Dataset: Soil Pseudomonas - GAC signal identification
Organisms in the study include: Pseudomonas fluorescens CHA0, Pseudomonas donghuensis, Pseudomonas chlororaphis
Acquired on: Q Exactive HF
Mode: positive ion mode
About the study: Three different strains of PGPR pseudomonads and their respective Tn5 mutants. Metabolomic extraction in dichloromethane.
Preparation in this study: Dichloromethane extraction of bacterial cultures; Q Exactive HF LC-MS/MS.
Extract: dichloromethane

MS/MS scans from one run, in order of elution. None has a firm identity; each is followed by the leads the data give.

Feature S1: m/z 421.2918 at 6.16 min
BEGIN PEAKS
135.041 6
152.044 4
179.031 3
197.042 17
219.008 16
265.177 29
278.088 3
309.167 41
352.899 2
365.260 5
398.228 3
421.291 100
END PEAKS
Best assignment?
Main product ions: 309.167 C15H26NaO5+, 265.177 C14H26NaO3+, 197.042 C7H10NaO5+. Likely formula C23H42O5 ([M+Na]+, ion C23H42NaO5+).

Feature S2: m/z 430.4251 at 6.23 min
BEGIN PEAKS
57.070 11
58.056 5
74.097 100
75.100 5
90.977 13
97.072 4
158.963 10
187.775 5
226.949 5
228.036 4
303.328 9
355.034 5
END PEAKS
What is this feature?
Fragments with one fitting formula: 74.097 C4H12N+, 57.070 C4H9+. Candidate ion formulas, none certain: C26H56NO3+ 0.50. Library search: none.

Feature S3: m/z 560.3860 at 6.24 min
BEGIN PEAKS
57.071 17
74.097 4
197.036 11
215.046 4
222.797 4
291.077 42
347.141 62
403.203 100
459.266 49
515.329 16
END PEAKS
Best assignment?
Precursor loses C2H7N to 515.329. Candidate ion formulas, none certain: C33H55NO4P+ 0.28. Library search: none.

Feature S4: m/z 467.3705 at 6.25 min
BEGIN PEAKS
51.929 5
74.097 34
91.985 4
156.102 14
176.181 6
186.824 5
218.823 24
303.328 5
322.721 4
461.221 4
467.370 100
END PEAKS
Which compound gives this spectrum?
Fragments with one fitting formula: 156.102 C8H14NO2+, 74.097 C4H12N+. No confident formula. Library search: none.

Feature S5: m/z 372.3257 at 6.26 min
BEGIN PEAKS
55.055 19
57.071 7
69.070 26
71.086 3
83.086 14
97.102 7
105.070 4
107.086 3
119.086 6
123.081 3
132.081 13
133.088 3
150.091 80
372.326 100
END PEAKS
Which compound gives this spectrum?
Candidate ion formulas, none certain: C25H42NO+ 0.86. The first would be C25H41NO as [M+H]+. Assuming C25H42NO+: assigned ions: 150.091 C9H12NO+, 132.081 C9H10N+, 83.086 C6H11+, 69.070 C5H9+, 57.071 C4H9+, 55.055 C4H7+. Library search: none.

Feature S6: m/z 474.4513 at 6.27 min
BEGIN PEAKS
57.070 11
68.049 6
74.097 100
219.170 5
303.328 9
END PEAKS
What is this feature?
Candidate ion formulas, none certain: C28H60NO4+ 0.82. Assuming C28H60NO4+: main product ions: 74.097 C4H12N+, 68.049 C4H6N+, 57.070 C4H9+. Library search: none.

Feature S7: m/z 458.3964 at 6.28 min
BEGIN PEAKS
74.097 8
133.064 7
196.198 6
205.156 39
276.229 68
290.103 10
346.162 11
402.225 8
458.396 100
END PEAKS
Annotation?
Best ion formula, uncertain: C28H53NNaO2+. This ion alone may not settle the call.

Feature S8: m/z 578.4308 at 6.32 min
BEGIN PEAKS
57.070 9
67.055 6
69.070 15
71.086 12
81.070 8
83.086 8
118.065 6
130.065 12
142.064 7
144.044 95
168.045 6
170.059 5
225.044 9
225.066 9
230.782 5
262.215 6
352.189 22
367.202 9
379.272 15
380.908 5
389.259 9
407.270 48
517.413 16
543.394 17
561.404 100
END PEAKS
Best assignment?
Precursor loses NH3 to 561.404, H2O + NH3 to 543.394. Fragment formulas: 561.404 C36H53N2O3+, 407.270 C26H35N2O2+, 144.044 C9H6NO+. Best ion formula, uncertain: C36H56N3O3+.

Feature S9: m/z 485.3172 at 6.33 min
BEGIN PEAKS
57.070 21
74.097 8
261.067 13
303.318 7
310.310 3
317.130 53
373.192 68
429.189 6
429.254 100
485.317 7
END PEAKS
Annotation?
Peaks explained: 373.192 C22H30O3P+, 317.130 C18H22O3P+, 261.067 C14H14O3P+, 57.070 C4H9+. Best ion formula, uncertain: C30H46O3P+. Likely class: Benzene and substituted derivatives.

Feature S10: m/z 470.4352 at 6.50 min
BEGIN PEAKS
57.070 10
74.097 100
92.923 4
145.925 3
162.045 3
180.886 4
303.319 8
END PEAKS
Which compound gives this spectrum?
Fragment formulas: 74.097 C4H12N+, 57.070 C4H9+. Best ion formula, uncertain: C32H56NO+.

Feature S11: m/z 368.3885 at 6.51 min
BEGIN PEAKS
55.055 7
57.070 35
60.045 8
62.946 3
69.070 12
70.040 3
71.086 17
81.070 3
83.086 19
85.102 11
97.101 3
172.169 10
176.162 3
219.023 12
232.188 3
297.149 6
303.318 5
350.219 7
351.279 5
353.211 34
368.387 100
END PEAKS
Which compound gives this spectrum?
Fragment formulas: 172.169 C10H22NO+, 85.102 C6H13+, 83.086 C6H11+, 71.086 C5H11+, 69.070 C5H9+, 57.070 C4H9+. Likely formula C24H49NO ([M+H]+, ion C24H50NO+).

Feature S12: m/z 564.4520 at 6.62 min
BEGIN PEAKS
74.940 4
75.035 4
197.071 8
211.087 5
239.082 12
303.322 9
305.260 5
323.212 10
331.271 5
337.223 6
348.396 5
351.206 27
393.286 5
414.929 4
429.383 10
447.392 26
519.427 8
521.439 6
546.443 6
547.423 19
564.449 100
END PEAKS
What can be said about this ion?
Precursor loses H2O to 546.443. Assigned ions: 351.206 C22H27N2O2+, 239.082 C14H11N2O2+. Best ion formula, uncertain: C36H58N3O2+.

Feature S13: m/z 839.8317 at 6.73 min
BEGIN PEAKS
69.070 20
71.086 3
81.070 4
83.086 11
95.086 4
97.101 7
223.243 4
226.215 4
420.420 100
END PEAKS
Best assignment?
Possibly a dimer of the ion at 420.420. Fragments with one fitting formula: 97.101 C7H13+, 83.086 C6H11+, 69.070 C5H9+. No confident formula. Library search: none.

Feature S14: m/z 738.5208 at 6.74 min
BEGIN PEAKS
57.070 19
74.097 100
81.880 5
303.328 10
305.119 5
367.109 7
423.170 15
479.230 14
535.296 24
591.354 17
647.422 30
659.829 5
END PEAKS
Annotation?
Fragments with one fitting formula: 74.097 C4H12N+, 57.070 C4H9+. No confident formula. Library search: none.

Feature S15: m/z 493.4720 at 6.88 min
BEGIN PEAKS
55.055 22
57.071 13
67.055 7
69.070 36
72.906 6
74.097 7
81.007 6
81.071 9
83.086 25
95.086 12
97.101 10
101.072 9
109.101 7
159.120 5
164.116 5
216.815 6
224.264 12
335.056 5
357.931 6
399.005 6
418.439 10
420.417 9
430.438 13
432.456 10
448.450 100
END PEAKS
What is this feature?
Precursor loses CH3NO to 448.450. Fragments with one fitting formula: 101.072 C4H9N2O+, 97.101 C7H13+, 95.086 C7H11+, 83.086 C6H11+, 69.070 C5H9+. Candidate ion formulas, none certain: C31H61N2O2+ 0.41. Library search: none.
